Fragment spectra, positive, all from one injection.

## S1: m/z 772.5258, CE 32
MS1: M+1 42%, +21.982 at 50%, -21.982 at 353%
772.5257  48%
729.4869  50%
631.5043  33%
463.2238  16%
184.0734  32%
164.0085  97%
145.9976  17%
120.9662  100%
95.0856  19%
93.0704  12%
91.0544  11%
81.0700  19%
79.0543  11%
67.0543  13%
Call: Tentative composition C43H76NNaO7P+. This ion alone may not settle the call. RT = 1113 s.
Fragment ions: 67.0543 = C5H7+; 79.0543 = C6H7+; 81.0700 = C6H9+; 91.0544 = C7H7+; 93.0704 = C7H9+; 95.0856 = C7H11+; 145.9976 = C2H6NNaO3P+; 164.0085 = C2H8NNaO4P+; 772.5257 = precursor

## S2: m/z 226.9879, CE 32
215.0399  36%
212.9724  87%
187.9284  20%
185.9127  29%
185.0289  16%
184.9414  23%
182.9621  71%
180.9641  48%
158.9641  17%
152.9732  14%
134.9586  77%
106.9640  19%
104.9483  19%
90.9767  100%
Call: Likely inorganic or metal-containing ion. The spectrum may be mixed. RT = 1112 s

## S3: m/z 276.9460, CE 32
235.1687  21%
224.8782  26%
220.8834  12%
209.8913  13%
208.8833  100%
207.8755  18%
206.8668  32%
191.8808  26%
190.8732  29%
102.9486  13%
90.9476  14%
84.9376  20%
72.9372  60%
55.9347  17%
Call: Likely inorganic or metal-containing ion. RT = 1110 s

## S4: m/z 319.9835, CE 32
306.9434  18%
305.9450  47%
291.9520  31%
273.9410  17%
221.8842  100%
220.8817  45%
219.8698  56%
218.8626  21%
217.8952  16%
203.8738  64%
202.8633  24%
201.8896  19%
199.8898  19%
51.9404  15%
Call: Likely inorganic or metal-containing ion. RT = 1110 s

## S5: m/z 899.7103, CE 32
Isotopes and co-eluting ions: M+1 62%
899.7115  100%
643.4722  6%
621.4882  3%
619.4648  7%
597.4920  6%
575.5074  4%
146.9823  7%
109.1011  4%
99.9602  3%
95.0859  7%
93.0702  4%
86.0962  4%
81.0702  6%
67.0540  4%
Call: By mass alone: 109.1011 C8H13+, 95.0859 C7H11+, 93.0702 C7H9+, 86.0962 C5H12N+, 81.0702 C6H9+, 67.0540 C5H7+. Commonly read as 86.0962 (leucine or isoleucine immonium), though other structures fit. RT = 1114 s

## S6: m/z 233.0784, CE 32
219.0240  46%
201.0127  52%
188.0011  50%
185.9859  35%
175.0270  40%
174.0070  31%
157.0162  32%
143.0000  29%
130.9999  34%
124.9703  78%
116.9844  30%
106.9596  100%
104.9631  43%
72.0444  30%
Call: By mass alone: 72.0444 C3H6NO+. The spectrum may be mixed. RT = 1115 s

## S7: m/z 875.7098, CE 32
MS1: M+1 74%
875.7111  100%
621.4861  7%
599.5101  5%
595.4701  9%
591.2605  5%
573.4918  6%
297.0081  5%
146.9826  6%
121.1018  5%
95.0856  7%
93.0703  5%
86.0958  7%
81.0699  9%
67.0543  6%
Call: By mass alone: 121.1018 C9H13+, 95.0856 C7H11+, 93.0703 C7H9+, 81.0699 C6H9+, 67.0543 C5H7+. RT = 1114 s

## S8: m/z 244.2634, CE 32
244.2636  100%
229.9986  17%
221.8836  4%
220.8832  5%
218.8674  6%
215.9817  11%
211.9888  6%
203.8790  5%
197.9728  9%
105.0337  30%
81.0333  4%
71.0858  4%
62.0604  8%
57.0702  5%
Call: Likely formula C15H33NO ([M+H]+, ion C15H34NO+). The spectrum may be mixed. RT = 1110 s

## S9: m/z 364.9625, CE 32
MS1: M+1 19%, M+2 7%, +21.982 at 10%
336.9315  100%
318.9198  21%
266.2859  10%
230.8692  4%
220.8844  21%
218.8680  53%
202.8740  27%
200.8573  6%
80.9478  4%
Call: Likely inorganic or metal-containing ion. RT = 1111 s

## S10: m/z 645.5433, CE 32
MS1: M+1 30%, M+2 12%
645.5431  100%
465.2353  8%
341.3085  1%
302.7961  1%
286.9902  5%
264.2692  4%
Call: Ion formula C39H74NaO5+; adduct and structure open. A better scan would help confirm this. RT = 1113 s

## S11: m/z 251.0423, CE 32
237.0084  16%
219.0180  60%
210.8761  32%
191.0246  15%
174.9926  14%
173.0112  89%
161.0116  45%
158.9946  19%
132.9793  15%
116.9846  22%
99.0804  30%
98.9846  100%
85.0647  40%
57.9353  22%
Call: By mass alone: 99.0804 C6H11O+, 85.0647 C5H9O+. The spectrum may be mixed. RT = 1114 s

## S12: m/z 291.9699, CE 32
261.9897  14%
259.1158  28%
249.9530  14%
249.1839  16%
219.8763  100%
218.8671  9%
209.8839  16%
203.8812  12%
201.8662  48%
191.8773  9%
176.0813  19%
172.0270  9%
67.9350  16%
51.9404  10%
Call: Likely inorganic or metal-containing ion. RT = 1115 s

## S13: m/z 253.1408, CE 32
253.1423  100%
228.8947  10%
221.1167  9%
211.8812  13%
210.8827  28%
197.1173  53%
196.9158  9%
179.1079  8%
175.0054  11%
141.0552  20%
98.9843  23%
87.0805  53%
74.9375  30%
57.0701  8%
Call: Tentative composition C12H22NaO4+. This spectrum alone may not be enough to confirm it. The spectrum may be mixed. RT = 1112 s.
Fragment ions: 57.0701 = C4H9+; 87.0805 = C5H11O+; 141.0552 = C7H9O3+; 197.1173 = C11H17O3+ (CH5NaO lost); 253.1423 = precursor

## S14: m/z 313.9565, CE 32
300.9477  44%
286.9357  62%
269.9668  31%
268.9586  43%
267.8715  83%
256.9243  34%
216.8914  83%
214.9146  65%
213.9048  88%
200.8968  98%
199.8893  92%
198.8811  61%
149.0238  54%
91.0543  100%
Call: Likely inorganic or metal-containing ion. RT = 1112 s

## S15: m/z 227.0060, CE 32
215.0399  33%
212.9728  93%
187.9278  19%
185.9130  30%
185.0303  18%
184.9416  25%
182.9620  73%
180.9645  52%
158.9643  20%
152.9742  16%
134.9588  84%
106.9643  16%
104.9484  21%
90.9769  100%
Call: Likely inorganic or metal-containing ion. The spectrum may be mixed. RT = 1111 s

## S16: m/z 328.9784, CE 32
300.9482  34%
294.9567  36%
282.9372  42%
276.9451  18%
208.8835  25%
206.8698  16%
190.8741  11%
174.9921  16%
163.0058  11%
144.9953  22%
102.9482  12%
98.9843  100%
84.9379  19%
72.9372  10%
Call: Likely inorganic or metal-containing ion. RT = 1113 s

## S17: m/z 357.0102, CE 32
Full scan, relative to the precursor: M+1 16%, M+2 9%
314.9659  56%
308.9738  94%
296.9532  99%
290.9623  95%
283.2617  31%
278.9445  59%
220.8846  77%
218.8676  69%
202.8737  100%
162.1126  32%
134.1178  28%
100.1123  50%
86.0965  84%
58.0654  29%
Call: Likely inorganic or metal-containing ion. RT = 1111 s

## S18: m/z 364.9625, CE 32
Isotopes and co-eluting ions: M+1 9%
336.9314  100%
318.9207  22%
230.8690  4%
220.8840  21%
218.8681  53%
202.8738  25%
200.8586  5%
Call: Likely inorganic or metal-containing ion. RT = 1116 s

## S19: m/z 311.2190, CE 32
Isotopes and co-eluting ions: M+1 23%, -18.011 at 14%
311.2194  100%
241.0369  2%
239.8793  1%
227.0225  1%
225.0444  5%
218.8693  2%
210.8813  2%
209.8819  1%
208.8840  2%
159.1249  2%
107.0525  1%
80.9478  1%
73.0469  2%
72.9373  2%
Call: Reads as magnesium adduct ion (MgC18H32ONa+). A better scan would help confirm this. RT = 1112 s

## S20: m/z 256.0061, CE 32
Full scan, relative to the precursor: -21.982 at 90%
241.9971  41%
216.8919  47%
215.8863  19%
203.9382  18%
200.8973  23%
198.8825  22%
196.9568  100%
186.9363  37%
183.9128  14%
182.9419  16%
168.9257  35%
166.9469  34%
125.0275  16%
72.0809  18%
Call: Likely inorganic or metal-containing ion. RT = 1115 s

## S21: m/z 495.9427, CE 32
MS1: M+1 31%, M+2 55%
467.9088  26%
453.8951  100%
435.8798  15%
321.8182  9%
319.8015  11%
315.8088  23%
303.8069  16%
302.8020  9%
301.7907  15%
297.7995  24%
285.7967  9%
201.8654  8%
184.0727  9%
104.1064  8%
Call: Likely inorganic or metal-containing ion. RT = 1115 s

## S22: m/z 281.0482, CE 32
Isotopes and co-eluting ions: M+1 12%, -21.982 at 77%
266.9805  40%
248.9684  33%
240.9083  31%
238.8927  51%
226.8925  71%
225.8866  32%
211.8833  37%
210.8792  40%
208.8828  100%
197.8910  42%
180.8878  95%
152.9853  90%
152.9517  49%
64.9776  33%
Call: Likely inorganic or metal-containing ion. RT = 1112 s

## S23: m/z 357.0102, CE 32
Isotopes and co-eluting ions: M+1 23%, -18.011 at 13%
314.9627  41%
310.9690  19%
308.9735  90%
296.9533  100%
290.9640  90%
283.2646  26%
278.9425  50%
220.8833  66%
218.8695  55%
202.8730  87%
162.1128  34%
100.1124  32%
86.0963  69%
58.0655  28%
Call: Likely inorganic or metal-containing ion. RT = 1116 s

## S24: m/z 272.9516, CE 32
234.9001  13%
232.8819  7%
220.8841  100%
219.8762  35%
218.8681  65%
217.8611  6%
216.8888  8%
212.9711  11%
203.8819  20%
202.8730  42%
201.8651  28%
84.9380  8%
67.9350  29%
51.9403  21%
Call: Likely inorganic or metal-containing ion. The spectrum may be mixed. RT = 1115 s

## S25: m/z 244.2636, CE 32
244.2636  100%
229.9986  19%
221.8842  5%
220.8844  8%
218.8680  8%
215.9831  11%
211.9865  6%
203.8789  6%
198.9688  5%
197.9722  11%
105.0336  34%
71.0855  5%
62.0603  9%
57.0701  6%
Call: Likely formula C15H33NO ([M+H]+, ion C15H34NO+). The spectrum may be mixed. RT = 1115 s

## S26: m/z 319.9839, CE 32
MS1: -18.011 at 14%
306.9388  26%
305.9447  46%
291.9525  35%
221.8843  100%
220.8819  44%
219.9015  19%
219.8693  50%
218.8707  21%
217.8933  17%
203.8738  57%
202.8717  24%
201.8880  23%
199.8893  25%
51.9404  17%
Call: Likely inorganic or metal-containing ion. RT = 1115 s

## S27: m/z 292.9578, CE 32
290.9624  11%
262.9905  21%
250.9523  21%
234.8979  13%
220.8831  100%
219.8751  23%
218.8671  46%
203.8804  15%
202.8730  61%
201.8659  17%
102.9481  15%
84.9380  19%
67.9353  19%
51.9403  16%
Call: Likely inorganic or metal-containing ion. RT = 1113 s

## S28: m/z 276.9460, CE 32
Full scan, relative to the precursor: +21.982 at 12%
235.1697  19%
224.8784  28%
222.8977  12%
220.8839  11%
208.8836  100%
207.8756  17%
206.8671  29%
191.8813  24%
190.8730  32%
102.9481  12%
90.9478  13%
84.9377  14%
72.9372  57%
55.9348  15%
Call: Likely inorganic or metal-containing ion. RT = 1114 s

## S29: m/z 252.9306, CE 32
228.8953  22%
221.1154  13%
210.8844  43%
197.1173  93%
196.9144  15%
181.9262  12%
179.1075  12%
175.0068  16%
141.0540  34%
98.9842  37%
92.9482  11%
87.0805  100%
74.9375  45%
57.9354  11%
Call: Mass differences fit C3H6 to 210.8844. The spectrum may be mixed. RT = 1113 s

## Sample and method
MS platform: Thermo Q Exactive HF-X Orbitrap
Run type: pooled QC
Sample: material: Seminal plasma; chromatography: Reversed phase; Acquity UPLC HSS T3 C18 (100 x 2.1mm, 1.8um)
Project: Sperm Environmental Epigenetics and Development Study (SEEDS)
